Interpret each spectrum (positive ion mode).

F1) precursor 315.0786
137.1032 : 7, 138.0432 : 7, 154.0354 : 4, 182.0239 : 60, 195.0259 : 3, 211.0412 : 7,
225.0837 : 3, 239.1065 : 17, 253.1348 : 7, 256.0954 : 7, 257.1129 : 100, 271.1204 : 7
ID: Best ion formula, uncertain: C10H16N2NaO8+. A better scan would help confirm this. Some main peaks are unassigned, so the spectrum may be mixed. Retention time: 2.8 min.

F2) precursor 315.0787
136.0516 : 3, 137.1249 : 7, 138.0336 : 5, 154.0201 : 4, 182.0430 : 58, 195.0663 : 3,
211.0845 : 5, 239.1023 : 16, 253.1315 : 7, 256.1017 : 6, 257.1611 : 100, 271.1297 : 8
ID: Composition C10H16N2NaO8+; not identified further. A better scan would help confirm this. Some main peaks are unassigned, so the spectrum may be mixed. Retention time: 2.8 min.

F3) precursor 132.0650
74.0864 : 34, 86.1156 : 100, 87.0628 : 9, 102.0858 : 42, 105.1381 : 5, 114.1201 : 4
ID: Best ion formula, uncertain: C5H10NO3+. A better scan would help confirm this. Some main peaks are unassigned, so the spectrum may be mixed. Retention time: 2.8 min.

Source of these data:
Mass spectrometer: LTQ Orbitrap Velos (Thermo Scientific)
Study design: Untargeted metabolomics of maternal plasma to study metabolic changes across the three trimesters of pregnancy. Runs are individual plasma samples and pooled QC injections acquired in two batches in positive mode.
Run details: run type: pooled QC
Dataset: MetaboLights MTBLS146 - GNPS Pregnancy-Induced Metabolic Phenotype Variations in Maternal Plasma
Keywords: Homo sapiens
Repository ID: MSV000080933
